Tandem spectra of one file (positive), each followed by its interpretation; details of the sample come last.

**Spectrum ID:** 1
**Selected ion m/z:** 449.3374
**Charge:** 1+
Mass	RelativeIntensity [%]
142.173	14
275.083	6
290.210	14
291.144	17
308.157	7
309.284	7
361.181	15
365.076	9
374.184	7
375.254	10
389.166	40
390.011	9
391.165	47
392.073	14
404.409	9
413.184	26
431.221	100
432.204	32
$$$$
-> Tentative composition C26H45N2O4+. A better scan would help confirm this. Some main peaks are unassigned, so the spectrum may be mixed. RT 11.1 min.

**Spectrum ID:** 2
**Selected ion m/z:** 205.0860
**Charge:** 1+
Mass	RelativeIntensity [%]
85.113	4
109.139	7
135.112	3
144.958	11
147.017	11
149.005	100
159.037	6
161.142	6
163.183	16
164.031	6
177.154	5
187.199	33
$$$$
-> Tentative composition C12H13O3+. A better scan would help confirm this. Some main peaks are unassigned, so the spectrum may be mixed. RT 11.2 min.

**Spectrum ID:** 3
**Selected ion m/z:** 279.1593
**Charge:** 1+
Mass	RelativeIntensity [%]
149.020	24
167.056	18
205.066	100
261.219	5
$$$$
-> Ion formula C16H23O4+; adduct and structure open. A better scan would help confirm this. Some main peaks are unassigned, so the spectrum may be mixed. RT 11.3 min.

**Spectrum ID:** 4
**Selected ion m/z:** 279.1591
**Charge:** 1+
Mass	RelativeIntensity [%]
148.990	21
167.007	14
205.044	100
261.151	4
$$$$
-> Ion formula C16H23O4+; adduct and structure open. A better scan would help confirm this. Some main peaks are unassigned, so the spectrum may be mixed. RT 11.8 min.

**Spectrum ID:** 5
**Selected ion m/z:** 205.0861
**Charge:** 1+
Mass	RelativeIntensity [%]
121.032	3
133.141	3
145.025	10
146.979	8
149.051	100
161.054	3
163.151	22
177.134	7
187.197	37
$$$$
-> Tentative composition C12H13O3+. A better scan would help confirm this. Some main peaks are unassigned, so the spectrum may be mixed. RT 11.9 min.

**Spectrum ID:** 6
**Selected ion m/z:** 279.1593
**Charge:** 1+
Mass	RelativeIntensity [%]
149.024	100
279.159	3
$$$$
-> C16H23O4+; most likely C16H22O4 as [M+H]+. No structure assigned. Class: Benzene and substituted derivatives. RT 12.5 min.
Structure candidates for C16H22O4 [M+H]+, most likely first: Diisobutyl phthalate, CC(C)COC(=O)c1ccccc1C(=O)OCC(C)C (0.26) | Dibutyl phthalate, CCCCOC(=O)c1ccccc1C(=O)OCCCC (0.05) | Octyl hydrogen phthalate, CCCCCCCCOC(=O)c1ccccc1C(=O)O (0.05) | something else (0.64)
Peaks: 149.024 C8H5O3+ | 279.159 C16H23O4+ (precursor)

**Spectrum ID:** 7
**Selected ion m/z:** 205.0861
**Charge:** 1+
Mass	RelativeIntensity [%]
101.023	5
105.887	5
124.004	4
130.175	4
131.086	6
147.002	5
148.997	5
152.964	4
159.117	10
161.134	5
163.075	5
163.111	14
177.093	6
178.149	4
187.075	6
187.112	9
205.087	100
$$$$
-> Tentative composition C12H13O3+. A better scan would help confirm this. RT 12.5 min.

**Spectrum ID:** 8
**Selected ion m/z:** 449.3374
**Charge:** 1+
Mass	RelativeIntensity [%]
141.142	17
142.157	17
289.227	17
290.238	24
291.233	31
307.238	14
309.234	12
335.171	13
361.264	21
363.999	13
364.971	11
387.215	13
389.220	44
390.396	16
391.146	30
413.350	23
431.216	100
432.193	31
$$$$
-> Tentative composition C26H45N2O4+. A better scan would help confirm this. Some main peaks are unassigned, so the spectrum may be mixed. RT 12.6 min.

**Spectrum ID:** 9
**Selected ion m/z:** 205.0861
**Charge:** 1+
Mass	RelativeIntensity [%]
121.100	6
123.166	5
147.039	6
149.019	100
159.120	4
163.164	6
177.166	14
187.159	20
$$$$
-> Tentative composition C12H13O3+. May be an in-source fragment. Some main peaks are unassigned, so the spectrum may be mixed. RT 12.8 min.

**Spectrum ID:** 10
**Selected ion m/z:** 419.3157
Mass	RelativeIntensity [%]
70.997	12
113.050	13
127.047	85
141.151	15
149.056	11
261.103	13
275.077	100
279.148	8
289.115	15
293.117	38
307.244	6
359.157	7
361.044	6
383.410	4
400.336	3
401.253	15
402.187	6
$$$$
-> Ion formula C26H43O4+; adduct and structure open. A better scan would help confirm this. Some main peaks are unassigned, so the spectrum may be mixed. RT 13.0 min.

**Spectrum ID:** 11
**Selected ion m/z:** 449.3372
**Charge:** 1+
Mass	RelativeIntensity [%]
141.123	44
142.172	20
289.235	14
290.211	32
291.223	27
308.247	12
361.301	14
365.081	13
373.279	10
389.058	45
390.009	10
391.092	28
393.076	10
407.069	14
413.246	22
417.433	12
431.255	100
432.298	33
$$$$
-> Tentative composition C26H45N2O4+. A better scan would help confirm this. Some main peaks are unassigned, so the spectrum may be mixed. RT 13.0 min.

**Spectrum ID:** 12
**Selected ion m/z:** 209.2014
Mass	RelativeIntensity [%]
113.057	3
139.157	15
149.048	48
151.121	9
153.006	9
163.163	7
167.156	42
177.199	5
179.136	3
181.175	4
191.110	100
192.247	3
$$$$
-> Precursor loses C3H6 to 167.156. Small ions: 167.156 C10H19N2+. RT 13.1 min.

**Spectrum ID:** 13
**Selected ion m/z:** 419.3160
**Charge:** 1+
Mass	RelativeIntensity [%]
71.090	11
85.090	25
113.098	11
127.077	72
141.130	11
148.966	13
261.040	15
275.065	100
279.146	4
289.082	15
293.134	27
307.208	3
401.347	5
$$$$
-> Ion formula C26H43O4+; adduct and structure open. A better scan would help confirm this. Some main peaks are unassigned, so the spectrum may be mixed. RT 13.4 min.

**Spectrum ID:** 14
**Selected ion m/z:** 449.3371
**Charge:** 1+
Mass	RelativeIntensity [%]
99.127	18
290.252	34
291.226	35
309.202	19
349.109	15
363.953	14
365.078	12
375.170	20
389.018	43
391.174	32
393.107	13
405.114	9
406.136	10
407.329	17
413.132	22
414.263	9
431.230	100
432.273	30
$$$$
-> Tentative composition C26H45N2O4+. A better scan would help confirm this. Some main peaks are unassigned, so the spectrum may be mixed. RT 13.5 min.

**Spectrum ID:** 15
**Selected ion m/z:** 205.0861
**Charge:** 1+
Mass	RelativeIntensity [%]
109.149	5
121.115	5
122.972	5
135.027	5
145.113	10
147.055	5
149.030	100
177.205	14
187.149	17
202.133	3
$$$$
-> Ion formula C12H13O3+; adduct and structure open. A better scan would help confirm this. Some main peaks are unassigned, so the spectrum may be mixed. RT 13.6 min.

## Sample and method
Mass spectrometer: LTQ Velos ETD
Method: lipidomics LC-MS/MS positive mode
Run type: blank
Title: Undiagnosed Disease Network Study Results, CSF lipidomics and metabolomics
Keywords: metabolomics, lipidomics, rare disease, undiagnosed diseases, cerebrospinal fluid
